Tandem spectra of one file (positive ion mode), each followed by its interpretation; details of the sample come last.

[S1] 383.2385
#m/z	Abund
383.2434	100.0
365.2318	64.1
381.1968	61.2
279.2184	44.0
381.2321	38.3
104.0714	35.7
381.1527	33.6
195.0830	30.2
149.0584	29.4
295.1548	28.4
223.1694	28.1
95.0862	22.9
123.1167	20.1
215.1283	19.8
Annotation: Neutral losses: H2O to 365.2318. Small ions: 104.0714 C4H10NO2+, 95.0862 C7H11+. No confident formula. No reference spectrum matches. Retention 5.0 min.

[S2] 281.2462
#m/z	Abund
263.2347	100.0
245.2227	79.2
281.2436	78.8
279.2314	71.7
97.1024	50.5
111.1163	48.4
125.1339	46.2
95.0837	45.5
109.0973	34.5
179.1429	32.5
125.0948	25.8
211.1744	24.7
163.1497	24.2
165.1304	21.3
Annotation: Neutral losses: H2O to 263.2347. Small ions: 163.1497 C12H19+, 125.1339 C9H17+, 111.1163 C8H15+, 97.1024 C7H13+. No confident formula. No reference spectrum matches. Retention 6.3 min.

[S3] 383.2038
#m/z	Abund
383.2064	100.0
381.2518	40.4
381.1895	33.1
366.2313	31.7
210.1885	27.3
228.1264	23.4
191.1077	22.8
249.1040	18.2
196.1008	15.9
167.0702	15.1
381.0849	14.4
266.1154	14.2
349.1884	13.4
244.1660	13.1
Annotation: No confident formula. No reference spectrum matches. Retention 4.7 min.

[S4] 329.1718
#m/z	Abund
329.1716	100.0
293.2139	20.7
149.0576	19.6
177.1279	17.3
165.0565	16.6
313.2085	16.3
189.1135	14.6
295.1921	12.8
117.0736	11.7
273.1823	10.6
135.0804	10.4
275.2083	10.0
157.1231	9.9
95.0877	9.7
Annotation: Best ion formula, uncertain: C20H25O4+. This scan alone may not settle the call. Retention 4.7 min.

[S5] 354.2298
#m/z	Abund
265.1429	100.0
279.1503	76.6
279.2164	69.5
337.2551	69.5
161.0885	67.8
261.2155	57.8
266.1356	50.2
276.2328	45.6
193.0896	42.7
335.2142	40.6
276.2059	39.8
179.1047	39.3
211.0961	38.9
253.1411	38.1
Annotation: No confident formula. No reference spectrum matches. Retention 5.1 min.

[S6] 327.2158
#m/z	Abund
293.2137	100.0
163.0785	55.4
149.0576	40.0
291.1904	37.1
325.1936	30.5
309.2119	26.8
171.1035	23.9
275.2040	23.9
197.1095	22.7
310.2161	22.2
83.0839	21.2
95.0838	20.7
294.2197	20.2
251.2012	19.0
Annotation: Best ion formula, uncertain: C18H31O5+. This scan alone may not settle the call. Some main peaks are unassigned, so the spectrum may be mixed. Retention 5.7 min.

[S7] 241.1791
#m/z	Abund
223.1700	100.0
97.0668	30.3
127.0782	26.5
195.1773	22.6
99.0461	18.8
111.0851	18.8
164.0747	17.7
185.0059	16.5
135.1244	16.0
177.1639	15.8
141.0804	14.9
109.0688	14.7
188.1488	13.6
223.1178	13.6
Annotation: Best ion formula, uncertain: C14H25O3+. Some main peaks are unassigned, so the spectrum may be mixed. Retention 5.0 min.

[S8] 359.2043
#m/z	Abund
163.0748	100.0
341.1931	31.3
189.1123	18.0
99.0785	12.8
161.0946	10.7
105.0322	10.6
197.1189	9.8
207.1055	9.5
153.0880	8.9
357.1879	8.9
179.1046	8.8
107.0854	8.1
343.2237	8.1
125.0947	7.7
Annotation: Best ion formula, uncertain: C18H31O7+. The call may need more than this one scan. Retention 5.0 min.
Peak assignments: m/z 341.1931 C18H29O6+ loss of H2O; m/z 197.1189 C11H17O3+; m/z 189.1123 C9H17O4+; m/z 163.0748 C10H11O2+; m/z 161.0946 C11H13O+; m/z 125.0947 C8H13O+; m/z 107.0854 C8H11+; m/z 105.0322 C7H5O+

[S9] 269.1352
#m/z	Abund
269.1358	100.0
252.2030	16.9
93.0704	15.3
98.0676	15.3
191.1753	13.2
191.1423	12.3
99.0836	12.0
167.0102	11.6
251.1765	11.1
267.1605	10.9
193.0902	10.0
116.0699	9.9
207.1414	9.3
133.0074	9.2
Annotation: Small ions: 116.0699 C5H10NO2+, 93.0704 C7H9+. No confident formula. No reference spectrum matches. Retention 4.9 min.

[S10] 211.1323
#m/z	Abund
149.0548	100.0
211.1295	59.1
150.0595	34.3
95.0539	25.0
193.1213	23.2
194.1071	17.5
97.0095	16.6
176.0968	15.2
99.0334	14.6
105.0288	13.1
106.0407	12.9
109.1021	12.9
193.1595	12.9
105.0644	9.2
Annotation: Neutral losses: NH3 to 194.1071, H2O to 193.1213, H2O + NH3 to 176.0968. Small ions: 109.1021 C8H13+. No confident formula. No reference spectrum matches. Retention 5.6 min.

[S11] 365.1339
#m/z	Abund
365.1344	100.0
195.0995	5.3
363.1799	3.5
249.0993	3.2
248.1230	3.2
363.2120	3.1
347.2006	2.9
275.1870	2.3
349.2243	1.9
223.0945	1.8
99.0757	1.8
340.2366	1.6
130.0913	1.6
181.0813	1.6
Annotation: Best ion formula, uncertain: C20H22NaO5+. Another ion of the same compound would help confirm this. Retention 4.7 min.

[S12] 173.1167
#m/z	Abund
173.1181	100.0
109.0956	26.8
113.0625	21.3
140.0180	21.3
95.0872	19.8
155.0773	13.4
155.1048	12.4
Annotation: Best ion formula, uncertain: C9H17O3+. Retention 5.7 min.

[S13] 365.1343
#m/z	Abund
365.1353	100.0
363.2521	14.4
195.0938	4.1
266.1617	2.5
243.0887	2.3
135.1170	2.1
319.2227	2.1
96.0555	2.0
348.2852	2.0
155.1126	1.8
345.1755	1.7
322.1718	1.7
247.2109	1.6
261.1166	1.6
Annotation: Ion formula C20H22NaO5+; adduct and structure open. Another ion of the same compound would help confirm this. Retention 5.7 min.

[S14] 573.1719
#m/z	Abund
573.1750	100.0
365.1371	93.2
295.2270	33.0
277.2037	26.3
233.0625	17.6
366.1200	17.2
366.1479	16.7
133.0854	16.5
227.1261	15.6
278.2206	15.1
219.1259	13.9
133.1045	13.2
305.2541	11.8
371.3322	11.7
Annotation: Best ion formula, uncertain: C30H30NaO10+. This scan alone may not settle the call. Retention 6.1 min.

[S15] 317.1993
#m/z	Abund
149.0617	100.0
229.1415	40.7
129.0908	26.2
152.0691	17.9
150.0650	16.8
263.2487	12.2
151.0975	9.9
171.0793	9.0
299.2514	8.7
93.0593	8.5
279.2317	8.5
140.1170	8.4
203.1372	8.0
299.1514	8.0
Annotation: No confident formula. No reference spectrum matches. Retention 5.0 min.

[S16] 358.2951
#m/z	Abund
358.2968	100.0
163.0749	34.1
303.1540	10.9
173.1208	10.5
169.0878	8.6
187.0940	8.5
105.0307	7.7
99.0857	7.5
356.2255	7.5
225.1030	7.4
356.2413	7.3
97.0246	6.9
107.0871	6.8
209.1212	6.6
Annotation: Small ions: 107.0871 C8H11+. No confident formula. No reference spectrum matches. Retention 4.7 min.

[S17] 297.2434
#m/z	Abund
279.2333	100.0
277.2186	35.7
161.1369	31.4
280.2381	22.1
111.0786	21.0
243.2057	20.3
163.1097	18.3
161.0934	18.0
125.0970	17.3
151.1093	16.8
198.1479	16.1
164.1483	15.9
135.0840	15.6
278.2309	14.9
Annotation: Best ion formula, uncertain: C18H33O3+. Some main peaks are unassigned, so the spectrum may be mixed. Retention 5.7 min.

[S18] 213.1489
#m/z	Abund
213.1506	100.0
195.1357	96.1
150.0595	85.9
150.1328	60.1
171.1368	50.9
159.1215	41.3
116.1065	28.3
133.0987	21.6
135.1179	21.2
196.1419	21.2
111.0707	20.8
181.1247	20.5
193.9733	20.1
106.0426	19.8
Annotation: Neutral losses: CH4O to 181.1247. Small ions: 135.1179 C10H15+. No confident formula. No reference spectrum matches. Retention 5.3 min.

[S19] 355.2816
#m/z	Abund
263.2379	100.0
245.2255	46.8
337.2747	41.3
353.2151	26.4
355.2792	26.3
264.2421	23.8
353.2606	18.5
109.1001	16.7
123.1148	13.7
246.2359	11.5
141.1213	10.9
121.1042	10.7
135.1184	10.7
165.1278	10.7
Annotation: Likely the lipid MG 18:2 (C21H38O4, [M+H]+). Retention 5.8 min.
Peak assignments: m/z 337.2747 C21H37O3+ loss of H2O; m/z 263.2379 C18H31O+ loss of C3H8O3; m/z 245.2255 C18H29+; m/z 165.1278 C11H17O+; m/z 135.1184 C10H15+; m/z 109.1001 C8H13+

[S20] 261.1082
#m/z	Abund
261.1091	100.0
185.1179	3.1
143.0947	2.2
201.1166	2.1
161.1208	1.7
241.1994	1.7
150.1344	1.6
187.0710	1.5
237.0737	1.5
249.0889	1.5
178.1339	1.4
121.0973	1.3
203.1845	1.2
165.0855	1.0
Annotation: Best ion formula, uncertain: C13H18NaO4+. Another ion of the same compound would help confirm this. Retention 5.0 min.

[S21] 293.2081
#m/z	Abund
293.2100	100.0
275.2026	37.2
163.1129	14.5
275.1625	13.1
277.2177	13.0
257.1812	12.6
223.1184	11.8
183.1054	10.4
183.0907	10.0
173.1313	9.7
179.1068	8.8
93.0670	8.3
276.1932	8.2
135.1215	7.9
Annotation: Ion formula C18H29O3+; adduct and structure open. This scan alone may not settle the call. Retention 4.5 min.

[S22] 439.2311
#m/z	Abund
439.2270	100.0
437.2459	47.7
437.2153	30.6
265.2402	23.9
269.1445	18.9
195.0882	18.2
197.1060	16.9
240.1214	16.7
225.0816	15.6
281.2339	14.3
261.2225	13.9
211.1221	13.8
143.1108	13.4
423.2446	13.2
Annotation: Best ion formula, uncertain: C21H36NaO8+. Another ion of the same compound would help confirm this. Retention 5.0 min.

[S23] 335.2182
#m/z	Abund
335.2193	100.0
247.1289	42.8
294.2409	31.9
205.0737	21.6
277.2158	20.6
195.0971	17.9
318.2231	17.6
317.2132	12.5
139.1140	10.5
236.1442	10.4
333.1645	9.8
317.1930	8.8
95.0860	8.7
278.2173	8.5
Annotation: Ion formula C18H32NaO4+; adduct and structure open. Another ion of the same compound would help confirm this. Retention 6.0 min.

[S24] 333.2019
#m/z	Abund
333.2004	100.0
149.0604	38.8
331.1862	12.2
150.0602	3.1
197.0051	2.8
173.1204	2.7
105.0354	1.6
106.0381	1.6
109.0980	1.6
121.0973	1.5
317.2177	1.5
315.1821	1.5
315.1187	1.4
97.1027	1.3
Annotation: Formula candidates: C15H29N2O6+ 0.13. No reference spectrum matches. Retention 5.8 min.

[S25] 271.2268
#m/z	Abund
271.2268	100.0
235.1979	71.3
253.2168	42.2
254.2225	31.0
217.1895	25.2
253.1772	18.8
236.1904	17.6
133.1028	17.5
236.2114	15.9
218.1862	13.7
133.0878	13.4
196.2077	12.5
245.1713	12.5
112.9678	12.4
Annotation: Ion formula C16H31O3+; adduct and structure open. This scan alone may not settle the call. Retention 6.1 min.

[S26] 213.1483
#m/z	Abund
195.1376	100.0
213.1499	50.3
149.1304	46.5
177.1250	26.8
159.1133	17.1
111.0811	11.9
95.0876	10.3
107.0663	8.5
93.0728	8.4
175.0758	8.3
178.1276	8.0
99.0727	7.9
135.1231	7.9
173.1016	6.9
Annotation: C12H21O3+; most likely C12H20O3 as [M+H]+. No structure assigned. This scan alone may not settle the call. Retention 6.0 min.
Peak assignments: m/z 213.1499 C12H21O3+ (precursor); m/z 195.1376 C12H19O2+ loss of H2O; m/z 111.0811 C7H11O+

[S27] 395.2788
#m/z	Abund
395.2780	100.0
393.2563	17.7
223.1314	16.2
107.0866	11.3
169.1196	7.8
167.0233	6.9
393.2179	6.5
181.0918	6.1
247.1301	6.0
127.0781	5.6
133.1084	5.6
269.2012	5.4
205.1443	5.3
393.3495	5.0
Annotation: Small ions: 107.0866 C8H11+. No confident formula. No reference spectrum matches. Retention 5.8 min.

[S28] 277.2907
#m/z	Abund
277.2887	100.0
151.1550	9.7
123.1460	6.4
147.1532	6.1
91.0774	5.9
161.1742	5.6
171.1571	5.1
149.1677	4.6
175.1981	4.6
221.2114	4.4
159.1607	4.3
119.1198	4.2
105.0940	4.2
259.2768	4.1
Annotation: No confident formula. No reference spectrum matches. Retention 6.2 min.

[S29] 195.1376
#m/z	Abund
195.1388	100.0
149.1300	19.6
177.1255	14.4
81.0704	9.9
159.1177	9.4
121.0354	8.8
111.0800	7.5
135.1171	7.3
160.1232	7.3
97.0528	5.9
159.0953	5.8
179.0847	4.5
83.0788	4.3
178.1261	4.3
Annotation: Ion formula C12H19O2+; adduct and structure open. Retention 5.3 min.

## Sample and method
Organism or sample type: Homo sapiens
Acquired on: maXis
Clinical group: deceased
Treatment: decomposition of donor body outdoors
Method: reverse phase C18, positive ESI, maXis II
Material: skin swab
Extract: 80% methanol
Data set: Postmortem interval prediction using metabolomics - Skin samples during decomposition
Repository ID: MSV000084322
